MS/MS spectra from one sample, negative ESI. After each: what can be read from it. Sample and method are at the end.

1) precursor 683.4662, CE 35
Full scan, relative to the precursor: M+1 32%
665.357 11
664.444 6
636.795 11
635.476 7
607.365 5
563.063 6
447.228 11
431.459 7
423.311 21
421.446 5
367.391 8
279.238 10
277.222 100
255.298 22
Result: Tentative composition C38H68O8P-. Some main peaks are unassigned, so the spectrum may be mixed. Observed at 81.7 min.

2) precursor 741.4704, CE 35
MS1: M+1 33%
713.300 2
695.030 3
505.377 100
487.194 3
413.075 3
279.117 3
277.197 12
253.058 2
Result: Ranked ion formulas (unconfirmed): C42H65N2O9- (59% of fragment height). Observed at 81.4 min.

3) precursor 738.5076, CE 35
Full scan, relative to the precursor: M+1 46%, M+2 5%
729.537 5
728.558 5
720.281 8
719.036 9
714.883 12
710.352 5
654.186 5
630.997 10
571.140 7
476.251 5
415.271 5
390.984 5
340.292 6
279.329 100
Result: Tentative composition C41H73NO8P-. Some main peaks are unassigned, so the spectrum may be mixed. Observed at 80.3 min.

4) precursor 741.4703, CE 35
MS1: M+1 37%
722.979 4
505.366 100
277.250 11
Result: Ranked ion formulas (unconfirmed): C42H65N2O9- (72% of fragment height). Observed at 80.8 min.

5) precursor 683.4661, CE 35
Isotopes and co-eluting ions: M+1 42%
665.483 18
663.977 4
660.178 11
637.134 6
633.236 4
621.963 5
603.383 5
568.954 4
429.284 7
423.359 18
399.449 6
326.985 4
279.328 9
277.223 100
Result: Tentative composition C38H68O8P-. Some main peaks are unassigned, so the spectrum may be mixed. Observed at 80.8 min.

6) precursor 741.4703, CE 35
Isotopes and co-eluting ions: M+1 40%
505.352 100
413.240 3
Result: Ranked ion formulas (unconfirmed): C40H70O10P- (72% of fragment height). If right, neutral C40H71O10P, [M-H]-. Observed at 80.5 min.

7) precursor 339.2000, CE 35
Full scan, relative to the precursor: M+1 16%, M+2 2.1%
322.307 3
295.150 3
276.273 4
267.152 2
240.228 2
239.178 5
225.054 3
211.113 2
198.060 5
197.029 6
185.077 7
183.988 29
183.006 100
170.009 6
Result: Tentative composition C19H31O3S-. Some main peaks are unassigned, so the spectrum may be mixed. Observed at 81.5 min.

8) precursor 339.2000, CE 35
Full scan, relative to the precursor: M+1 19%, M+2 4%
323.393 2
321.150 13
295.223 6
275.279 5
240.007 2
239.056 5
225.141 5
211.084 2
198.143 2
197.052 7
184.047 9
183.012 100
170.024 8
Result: Ranked ion formulas (unconfirmed): C19H31O3S- (27% of fragment height). Observed at 80.4 min.

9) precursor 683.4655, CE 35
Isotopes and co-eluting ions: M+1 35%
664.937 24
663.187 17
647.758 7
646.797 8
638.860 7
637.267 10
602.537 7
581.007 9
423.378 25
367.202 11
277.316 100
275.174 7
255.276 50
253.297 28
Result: Tentative composition C38H68O8P-. Some main peaks are unassigned, so the spectrum may be mixed. Observed at 80.2 min.

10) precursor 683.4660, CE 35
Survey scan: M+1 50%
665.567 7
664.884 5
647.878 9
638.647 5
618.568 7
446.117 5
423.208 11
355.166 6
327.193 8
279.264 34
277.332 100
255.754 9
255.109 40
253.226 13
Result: Tentative composition C38H68O8P-. A better scan would help confirm this. Some main peaks are unassigned, so the spectrum may be mixed. Observed at 81.7 min.

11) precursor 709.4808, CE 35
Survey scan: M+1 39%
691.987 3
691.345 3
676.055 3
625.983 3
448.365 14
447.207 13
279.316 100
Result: Tentative composition C40H70O8P-. A better scan would help confirm this. Some main peaks are unassigned, so the spectrum may be mixed. Observed at 80.3 min.

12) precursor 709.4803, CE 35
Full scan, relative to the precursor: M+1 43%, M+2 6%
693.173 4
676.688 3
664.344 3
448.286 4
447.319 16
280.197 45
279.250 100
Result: The ion is C40H70O8P-. A better scan would help confirm this. Some main peaks are unassigned, so the spectrum may be mixed. Observed at 81.7 min.

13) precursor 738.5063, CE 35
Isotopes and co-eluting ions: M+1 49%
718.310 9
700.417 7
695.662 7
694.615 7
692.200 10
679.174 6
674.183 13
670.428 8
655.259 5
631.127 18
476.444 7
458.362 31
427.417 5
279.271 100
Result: Ranked ion formulas (unconfirmed): C41H73NO8P- (29% of fragment height). Observed at 80.9 min.

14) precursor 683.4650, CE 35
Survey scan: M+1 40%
668.693 12
666.454 8
665.589 21
658.798 12
648.582 7
637.175 8
607.334 6
511.106 7
481.345 10 C28H50O4P-
432.963 6
421.247 9
387.211 8
277.255 100 C19H33O-
253.252 35
Result: A weak lead: PA 35:3, C38H69O8P, [M-H]-. A better scan would help confirm this. (p = 0.53). Observed at 80.8 min.

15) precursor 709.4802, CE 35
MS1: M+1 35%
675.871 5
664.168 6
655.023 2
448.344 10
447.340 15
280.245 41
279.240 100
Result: The ion is C40H70O8P-. A better scan would help confirm this. Some main peaks are unassigned, so the spectrum may be mixed. Observed at 81.6 min.

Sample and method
MS platform: LTQ-FT (Thermo Fisher Scientific)
Sample metadata: blank injection
Title: LC-MS analysis of parsley
Repository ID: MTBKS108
